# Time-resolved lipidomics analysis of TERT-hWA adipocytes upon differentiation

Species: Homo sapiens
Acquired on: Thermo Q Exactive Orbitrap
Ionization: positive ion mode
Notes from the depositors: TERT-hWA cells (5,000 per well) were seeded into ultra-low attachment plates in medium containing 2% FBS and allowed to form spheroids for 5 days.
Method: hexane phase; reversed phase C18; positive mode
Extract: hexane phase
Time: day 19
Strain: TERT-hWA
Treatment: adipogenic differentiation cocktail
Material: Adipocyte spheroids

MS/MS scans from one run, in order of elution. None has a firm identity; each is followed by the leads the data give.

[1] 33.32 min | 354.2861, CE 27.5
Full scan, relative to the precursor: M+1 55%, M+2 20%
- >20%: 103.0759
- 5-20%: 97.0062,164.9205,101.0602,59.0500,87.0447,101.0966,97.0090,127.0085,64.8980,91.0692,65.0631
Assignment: Low-mass fragments fit 103.0759 C5H11O2+, 101.0966 C6H13O+, 101.0602 C5H9O2+, 87.0447 C4H7O2+.

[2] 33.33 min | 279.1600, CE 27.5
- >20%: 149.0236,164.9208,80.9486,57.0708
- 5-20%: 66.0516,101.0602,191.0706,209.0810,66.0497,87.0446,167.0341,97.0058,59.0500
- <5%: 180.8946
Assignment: Best ion formula, uncertain: C16H23O4+. Likely class: Benzene and substituted derivatives. The spectrum may be mixed.
Chance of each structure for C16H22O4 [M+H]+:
- Diisobutyl phthalate, CC(C)COC(=O)c1ccccc1C(=O)OCC(C)C, p=10%
- something else, p=90%

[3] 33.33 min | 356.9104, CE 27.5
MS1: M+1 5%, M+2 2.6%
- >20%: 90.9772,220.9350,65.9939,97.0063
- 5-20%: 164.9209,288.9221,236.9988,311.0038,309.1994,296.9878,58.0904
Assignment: Likely inorganic or metal-containing ion. A better scan would help confirm this.

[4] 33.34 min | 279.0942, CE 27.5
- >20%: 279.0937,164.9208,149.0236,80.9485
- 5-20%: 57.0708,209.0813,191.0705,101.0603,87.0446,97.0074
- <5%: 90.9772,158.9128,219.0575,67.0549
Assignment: Best ion formula, uncertain: C18H16OP+. Much of the strong signal is not assigned to this ion. The spectrum may be mixed.

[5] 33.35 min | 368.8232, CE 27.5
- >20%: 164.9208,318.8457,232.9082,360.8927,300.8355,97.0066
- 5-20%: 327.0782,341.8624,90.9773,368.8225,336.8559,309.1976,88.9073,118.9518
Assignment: Likely inorganic or metal-containing ion. The spectrum may be mixed.

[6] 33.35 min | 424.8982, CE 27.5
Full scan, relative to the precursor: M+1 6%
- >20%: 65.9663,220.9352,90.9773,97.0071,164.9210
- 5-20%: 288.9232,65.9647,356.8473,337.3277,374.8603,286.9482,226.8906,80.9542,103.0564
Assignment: Likely inorganic or metal-containing ion.

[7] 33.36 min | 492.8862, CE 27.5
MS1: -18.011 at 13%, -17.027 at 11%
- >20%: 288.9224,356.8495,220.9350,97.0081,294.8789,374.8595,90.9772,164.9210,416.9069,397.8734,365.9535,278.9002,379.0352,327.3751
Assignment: Likely inorganic or metal-containing ion.

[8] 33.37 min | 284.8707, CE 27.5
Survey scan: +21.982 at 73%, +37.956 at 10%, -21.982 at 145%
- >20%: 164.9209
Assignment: Likely inorganic or metal-containing ion.

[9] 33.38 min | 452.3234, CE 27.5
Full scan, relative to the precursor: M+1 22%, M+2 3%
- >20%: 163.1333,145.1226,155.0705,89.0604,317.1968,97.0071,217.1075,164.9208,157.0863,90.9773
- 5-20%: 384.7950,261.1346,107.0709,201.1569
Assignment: Tentatively Bis[2-(2-butoxyethoxy)ethyl] hexandioate, CCCCOCCOCCOC(=O)CCCCC(=O)OCCOCCOCCCC (C22H42O8, [M+NH4]+).
Chance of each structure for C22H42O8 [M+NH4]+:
- Bis[2-(2-butoxyethoxy)ethyl] hexandioate, CCCCOCCOCCOC(=O)CCCCC(=O)OCCOCCOCCCC, p=67%
- something else, p=33%

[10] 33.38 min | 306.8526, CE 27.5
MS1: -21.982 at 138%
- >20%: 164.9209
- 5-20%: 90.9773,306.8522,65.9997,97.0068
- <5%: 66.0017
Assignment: Likely inorganic or metal-containing ion.

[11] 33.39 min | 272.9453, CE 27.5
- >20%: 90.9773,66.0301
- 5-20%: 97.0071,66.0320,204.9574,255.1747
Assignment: Likely inorganic or metal-containing ion. A better scan would help confirm this. The spectrum may be mixed.

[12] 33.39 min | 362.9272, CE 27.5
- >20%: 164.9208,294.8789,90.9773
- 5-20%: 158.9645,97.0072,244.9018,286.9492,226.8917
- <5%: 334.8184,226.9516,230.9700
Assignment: Likely inorganic or metal-containing ion. The spectrum may be mixed.

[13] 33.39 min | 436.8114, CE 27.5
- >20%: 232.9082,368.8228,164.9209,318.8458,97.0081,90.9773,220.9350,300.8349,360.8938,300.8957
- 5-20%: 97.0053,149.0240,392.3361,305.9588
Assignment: Likely inorganic or metal-containing ion. The spectrum may be mixed.

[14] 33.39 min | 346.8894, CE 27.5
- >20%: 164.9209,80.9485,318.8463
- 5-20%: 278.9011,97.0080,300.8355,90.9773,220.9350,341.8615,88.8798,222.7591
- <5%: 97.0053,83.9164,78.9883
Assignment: Likely inorganic or metal-containing ion. The spectrum may be mixed.

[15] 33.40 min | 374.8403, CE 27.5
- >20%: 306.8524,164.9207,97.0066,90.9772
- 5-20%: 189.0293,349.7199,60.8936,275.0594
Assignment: Likely inorganic or metal-containing ion. The spectrum may be mixed.

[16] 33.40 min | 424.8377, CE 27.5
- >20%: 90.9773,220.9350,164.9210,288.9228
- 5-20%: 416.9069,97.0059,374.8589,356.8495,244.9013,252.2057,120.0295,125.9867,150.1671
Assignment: Likely inorganic or metal-containing ion. The spectrum may be mixed.

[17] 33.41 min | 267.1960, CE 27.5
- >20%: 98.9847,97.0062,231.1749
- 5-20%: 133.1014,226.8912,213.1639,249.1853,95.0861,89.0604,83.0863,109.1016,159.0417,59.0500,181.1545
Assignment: Best ion formula, uncertain: C16H27O3+. A better scan would help confirm this. Much of the strong signal is not assigned to this ion. The spectrum may be mixed.

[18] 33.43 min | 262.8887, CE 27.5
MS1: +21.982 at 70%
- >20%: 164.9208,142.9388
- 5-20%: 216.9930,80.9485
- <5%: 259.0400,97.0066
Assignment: Likely inorganic or metal-containing ion.

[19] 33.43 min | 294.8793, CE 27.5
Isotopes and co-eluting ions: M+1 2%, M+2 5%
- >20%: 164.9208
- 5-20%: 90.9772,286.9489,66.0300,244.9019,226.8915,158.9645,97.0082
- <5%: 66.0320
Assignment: Likely inorganic or metal-containing ion.

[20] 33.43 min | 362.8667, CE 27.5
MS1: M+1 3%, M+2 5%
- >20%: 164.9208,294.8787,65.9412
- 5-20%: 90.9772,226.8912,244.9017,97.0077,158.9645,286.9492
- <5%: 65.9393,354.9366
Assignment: Likely inorganic or metal-containing ion.

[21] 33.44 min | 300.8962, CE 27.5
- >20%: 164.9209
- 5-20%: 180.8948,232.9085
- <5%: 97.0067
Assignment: Likely inorganic or metal-containing ion. The spectrum may be mixed.

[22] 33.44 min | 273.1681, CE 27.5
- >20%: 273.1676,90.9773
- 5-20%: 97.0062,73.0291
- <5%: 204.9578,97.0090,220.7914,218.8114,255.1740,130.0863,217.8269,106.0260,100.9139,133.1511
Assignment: Composition C12H26NaO5+; not identified further. This ion alone may not settle the call. The spectrum may be mixed.

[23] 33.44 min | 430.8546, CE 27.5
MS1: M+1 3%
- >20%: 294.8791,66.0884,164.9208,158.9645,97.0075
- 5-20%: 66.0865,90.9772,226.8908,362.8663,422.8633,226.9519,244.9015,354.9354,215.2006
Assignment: Likely inorganic or metal-containing ion.

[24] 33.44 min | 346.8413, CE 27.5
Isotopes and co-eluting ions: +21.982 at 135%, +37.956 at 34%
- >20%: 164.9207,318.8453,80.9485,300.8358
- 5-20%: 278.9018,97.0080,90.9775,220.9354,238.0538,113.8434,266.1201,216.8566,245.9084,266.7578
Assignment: Likely inorganic or metal-containing ion.

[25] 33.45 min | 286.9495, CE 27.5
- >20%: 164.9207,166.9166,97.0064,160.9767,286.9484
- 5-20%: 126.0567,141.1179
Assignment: Likely inorganic or metal-containing ion. The spectrum may be mixed.

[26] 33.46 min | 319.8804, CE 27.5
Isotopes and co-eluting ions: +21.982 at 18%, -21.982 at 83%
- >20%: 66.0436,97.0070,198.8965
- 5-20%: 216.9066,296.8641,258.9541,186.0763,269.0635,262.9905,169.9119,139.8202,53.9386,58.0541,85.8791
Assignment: Likely inorganic or metal-containing ion. A better scan would help confirm this.

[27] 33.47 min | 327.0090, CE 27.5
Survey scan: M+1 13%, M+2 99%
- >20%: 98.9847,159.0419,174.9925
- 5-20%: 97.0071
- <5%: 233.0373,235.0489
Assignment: Best ion formula, uncertain: C9H19Cl3O4P+.

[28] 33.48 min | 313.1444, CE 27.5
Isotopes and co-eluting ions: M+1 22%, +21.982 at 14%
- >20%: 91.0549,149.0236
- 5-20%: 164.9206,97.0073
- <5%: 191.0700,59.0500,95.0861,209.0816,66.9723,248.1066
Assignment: Likely Benzyl butyl phthalate, CCCCOC(=O)c1ccccc1C(=O)OCc1ccccc1 or a close isomer (C19H20O4, [M+H]+). Likely class: Benzene and substituted derivatives. A better scan would help confirm this.
Chance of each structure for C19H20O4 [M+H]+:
- Benzyl butyl phthalate, CCCCOC(=O)c1ccccc1C(=O)OCc1ccccc1, p=77%
- something else, p=23%

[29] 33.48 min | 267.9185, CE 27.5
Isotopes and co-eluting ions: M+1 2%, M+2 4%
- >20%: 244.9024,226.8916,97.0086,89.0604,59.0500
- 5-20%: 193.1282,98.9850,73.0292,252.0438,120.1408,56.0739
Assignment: Likely inorganic or metal-containing ion.
